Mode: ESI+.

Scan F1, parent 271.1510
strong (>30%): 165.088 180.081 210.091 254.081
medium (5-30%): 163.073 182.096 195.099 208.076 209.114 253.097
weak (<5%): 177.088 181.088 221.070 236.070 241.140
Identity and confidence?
Best ion formula, uncertain: C10H19N6O3+. This ion alone may not settle the call. Some main peaks are unassigned, so the spectrum may be mixed. RT 4.9 min.

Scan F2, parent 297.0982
strong (>30%): 279.088 [C15H11N4O2+ (loss of H2O)] 297.098 [C15H13N4O3+ (precursor)]
medium (5-30%): 210.053 212.069 251.093 [C14H11N4O+ (loss of CH2O2)] 253.108 [C14H13N4O+ (loss of CO2)]
weak (<5%): 224.082
What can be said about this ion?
[M+H]+ of C15H12N4O3; best candidate, uncertain: 4-Carboxynevirapine, O=C1Nc2c(C(=O)O)ccnc2N(C2CC2)c2ncccc21. RT 4.9 min.
Ranked candidates for C15H12N4O3 [M+H]+: 4-Carboxynevirapine, O=C1Nc2c(C(=O)O)ccnc2N(C2CC2)c2ncccc21: 0.56; not listed: 0.44

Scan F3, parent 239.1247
strong (>30%): 163.073 [C8H12NaO2+ (loss of C3H8O2)]
medium (5-30%): 93.070 [C7H9+ (loss of C4H11NaO4)] 133.101 [C10H13+ (loss of CH7NaO4)] 151.075 [C9H11O2+ (loss of C2H9NaO2)] 153.055 161.096 [C11H13O+ (loss of H7NaO3)] 175.112 177.088 [C9H14NaO2+ (loss of C2H6O2)] 179.106 [C11H15O2+ (loss of H5NaO2)] 193.086 193.122 221.116 [C11H18NaO3+ (loss of H2O)] 239.125 [C11H20NaO4+ (precursor)]
weak (<5%): 105.070 107.086 109.065 119.086 [C9H11+ (loss of C2H9NaO4)] 123.081 135.081 135.117 [C10H15+ (loss of CH5NaO4)] 137.096 147.117 151.112 165.091 179.070 203.106 207.063 207.150
Best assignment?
Best ion formula, uncertain: C11H20NaO4+. This spectrum alone may not be enough to confirm it. RT 4.9 min.

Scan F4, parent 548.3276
strong (>30%): 89.060 [C4H9O2+] 117.055 [C5H9O3+] 133.086 [C6H13O3+]
medium (5-30%): 87.045 [C4H7O2+] 161.081 [C7H13O4+] 177.112 [C8H17O4+]
weak (<5%): 131.071 531.297
Identity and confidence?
[M+NH4]+ of C23H46O13, probably COC(=O)COCCOCCOCCOCCOCCOCCOCCOCCOCCOCCO. Likely class: Carboxylic acids and derivatives. RT 4.9 min.
Ranked candidates for C23H46O13 [M+NH4]+: COC(=O)COCCOCCOCCOCCOCCOCCOCCOCCOCCOCCO: 0.73; O=C(O)CCOCCOCCOCCOCCOCCOCCOCCOCCOCCOCCO: 0.04; not listed: 0.23

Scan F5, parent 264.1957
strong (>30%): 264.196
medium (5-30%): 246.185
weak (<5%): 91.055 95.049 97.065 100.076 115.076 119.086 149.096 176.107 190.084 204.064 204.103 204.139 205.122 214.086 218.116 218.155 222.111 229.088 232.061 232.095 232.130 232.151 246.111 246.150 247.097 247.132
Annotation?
Composition C16H26NO2+; not identified further. RT 4.9 min.

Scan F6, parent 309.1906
strong (>30%): 117.055 [C5H9O3+ (loss of C9H20O4)] 117.091 [C6H13O2+ (loss of C8H16O5)] 151.073
medium (5-30%): 81.070 [C6H9+] 99.081 [C6H11O+] 103.039 [C4H7O3+] 109.076 126.092 141.102 159.117 [C12H15+ (loss of C2H14O7)] 161.096 [C11H13O+ (loss of C3H16O6)] 165.089 175.112 [C12H15O+ (loss of C2H14O6)] 189.091 203.106 206.154 217.121 231.101 245.116 249.113 259.141 263.127 273.113 273.149 277.118 277.155 291.124 291.167
What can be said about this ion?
Best ion formula, uncertain: C14H29O7+. RT 5.0 min.

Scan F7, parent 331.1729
strong (>30%): 331.172 [C12H23N6O5+ (precursor)]
medium (5-30%): 163.073 [C6H7N6+ (loss of C6H16O5)] 177.088 [C7H9N6+ (loss of C5H14O5)] 207.099 273.167 [C10H21N6O3+ (loss of C2H2O2)]
weak (<5%): 81.070 95.086 102.055 [C4H8NO2+] 103.039 [C4H7O3+] 107.086 113.035 [C4H5N2O2+] 117.055 [C5H9O3+] 131.085 135.065 [C5H11O4+ (loss of C7H12N6O)] 137.132 139.074 151.073 159.117 173.056 [C6H9N2O4+ (loss of C6H14N4O)] 180.138 197.165 239.125 [C9H15N6O2+ (loss of C3H8O3)] 271.107 296.158 299.103 299.138 313.116 313.151
Annotation?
Best ion formula, uncertain: C12H23N6O5+. This scan alone may not settle the call. RT 5.0 min.

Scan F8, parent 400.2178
strong (>30%): 117.055 [C5H9O3+] 131.070 [C6H11O3+]
medium (5-30%): 87.045 [C4H7O2+] 89.060 [C4H9O2+] 133.086 [C6H13O3+] 161.081 [C7H13O4+] 175.096 [C8H15O4+]
weak (<5%): 75.045 103.076 113.060 115.076 173.117 191.128 383.265 400.217 [C16H34NO10+ (precursor)]
What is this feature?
C16H34NO10+; most likely C16H30O10 as [M+NH4]+. No structure assigned. RT 5.0 min.
Ranked candidates for C16H30O10 [M+NH4]+: COC(=O)COCCOCCOCCOCCOCCOCC(=O)OC: 0.30; O=C(O)CCOCCOCCOCCOCCOCCOCCC(=O)O: 0.26; not listed: 0.44

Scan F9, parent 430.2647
strong (>30%): 103.076 [C5H11O2+] 117.055 [C5H9O3+]
medium (5-30%): 89.060 [C4H9O2+] 147.102 [C7H15O3+] 161.081 [C7H13O4+]
weak (<5%): 133.086 [C6H13O3+] 273.123 377.167 395.176
Which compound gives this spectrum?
[M+NH4]+ of C18H36O10; best candidate, uncertain: COCCOCCOCCOCCOCCOCCOCCOCC(=O)OC. Likely class: Carboxylic acids and derivatives. RT 5.0 min.
Ranked candidates for C18H36O10 [M+NH4]+: COCCOCCOCCOCCOCCOCCOCCOCC(=O)OC: 0.68; COCCOCCOCCOCCOCCOCCOCCOCCC(=O)O: 0.05; not listed: 0.27

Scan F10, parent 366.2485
strong (>30%): 366.248 [C17H36NO7+ (precursor)]
medium (5-30%): 87.045 [C4H7O2+] 88.076 117.055 [C5H9O3+] 145.086 [C7H13O3+] 331.154
weak (<5%): 85.065 [C5H9O+] 97.065 [C6H9O+] 106.087 115.076 [C6H11O2+] 122.060 123.081 [C8H11O+] 125.060 [C7H9O2+] 131.070 [C6H11O3+] 146.118 150.091 [C9H12NO+] 164.128 [C7H18NO3+] 168.102 [C9H14NO2+ (loss of C8H22O5)] 271.133 285.149 303.160 313.107 313.144 331.118 348.144 348.186 349.128 349.165
What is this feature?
Best ion formula, uncertain: C17H36NO7+. This spectrum alone may not be enough to confirm it. RT 5.0 min.

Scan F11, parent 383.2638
strong (>30%): 75.045 [C3H7O2+] 97.065 [C6H9O+] 113.060 [C6H9O2+] 115.076 [C6H11O2+] 117.055 [C5H9O3+] 131.070 [C6H11O3+] 133.086 [C6H13O3+] 173.117 [C9H17O3+] 191.128 [C9H19O4+ (loss of C9H20O4)]
medium (5-30%): 85.065 [C5H9O+] 87.045 [C4H7O2+] 89.060 [C4H9O2+] 99.044 [C5H7O2+] 99.081 [C6H11O+] 109.065 [C7H9O+] 117.091 [C6H13O2+] 123.081 [C8H11O+] 126.092 139.074 151.074 161.096 [C11H13O+] 249.170 [C12H25O5+ (loss of C6H14O3)] 268.118 320.157 348.150 365.158 366.160 383.267 [C18H39O8+ (precursor)]
Identity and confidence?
C18H39O8+; most likely C18H38O8 as [M+H]+. No structure assigned. Likely class: Organooxygen compounds. RT 5.0 min.

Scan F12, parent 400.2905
strong (>30%): 117.055 [C5H9O3+] 131.070 [C6H11O3+]
medium (5-30%): 89.060 [C4H9O2+] 133.086 [C6H13O3+] 161.081 [C7H13O4+] 175.096 [C8H15O4+]
weak (<5%): 75.045 [C3H7O2+] 87.045 [C4H7O2+] 103.076 113.060 115.076 [C6H11O2+] 117.091 147.101 173.117 191.128 [C9H19O4+] 383.264
Identity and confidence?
C18H42NO8+; most likely C18H38O8 as [M+NH4]+. No structure assigned. Likely class: Organooxygen compounds. RT 5.0 min.

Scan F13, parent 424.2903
strong (>30%): 84.081 [C5H10N+] 102.092 [C5H12NO+] 352.259
medium (5-30%): 103.076 [C5H11O2+] 117.055 [C5H9O3+] 120.102 [C5H14NO2+] 131.070 [C6H11O3+] 145.086 [C7H13O3+] 160.097 [C7H14NO3+] 160.133 [C8H18NO2+] 178.144 [C8H20NO3+] 188.128 [C9H18NO3+] 218.102 [C9H16NO5+] 236.185 [C11H26NO4+ (loss of C9H16O4)] 281.144 343.144 371.138 389.112 389.148 407.117 407.158
weak (<5%): 87.045 [C4H7O2+] 182.190 [C12H24N+] 204.123 246.165 262.159 361.155 406.266
Best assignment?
Best ion formula, uncertain: C20H42NO8+. This ion alone may not settle the call. RT 5.0 min.

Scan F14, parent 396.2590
strong (>30%): 115.076 [C6H11O2+] 396.261 [C18H38NO8+ (precursor)]
medium (5-30%): 75.045 [C3H7O2+] 97.065 [C6H9O+] 99.044 [C5H7O2+] 113.060 [C6H9O2+] 117.055 [C5H9O3+] 131.070 [C6H11O3+] 155.070 [C8H11O3+] 315.124 315.160 333.134 343.156 361.129 361.167 379.139 379.177
weak (<5%): 87.045 [C4H7O2+] 95.050 [C6H7O+] 118.086 145.086 189.113 [C9H17O4+] 255.139 283.134 297.150 301.145 333.171 343.118
Identity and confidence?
C18H38NO8+; most likely C18H34O8 as [M+NH4]+. No structure assigned. RT 5.0 min.

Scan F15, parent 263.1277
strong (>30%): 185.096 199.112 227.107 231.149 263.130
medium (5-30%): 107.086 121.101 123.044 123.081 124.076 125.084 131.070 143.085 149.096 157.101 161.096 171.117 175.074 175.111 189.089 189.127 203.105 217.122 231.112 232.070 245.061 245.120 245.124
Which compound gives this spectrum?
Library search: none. No confident formula. Mass differences fit 2 H2O to 227.107, CH2O2 to 217.122, CH2O2 + H2O to 199.112, C2H2O3 to 189.127. Small ions: 171.117 C13H15+, 157.101 C12H13+, 149.096 C10H13O+, 143.085 C11H11+, 131.070 C6H11O3+, 124.076 C7H10NO+, 123.081 C8H11O+, 123.044 C7H7O2+, 121.101 C9H13+, 107.086 C8H11+. RT 5.1 min.

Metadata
Source given for the study: environmental samples
Mass spectrometer: Q Exactive
Preparation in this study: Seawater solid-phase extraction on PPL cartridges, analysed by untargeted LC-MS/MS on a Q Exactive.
Material: coastal sea water DOM
Extract: PPL solid-phase extraction
Dataset: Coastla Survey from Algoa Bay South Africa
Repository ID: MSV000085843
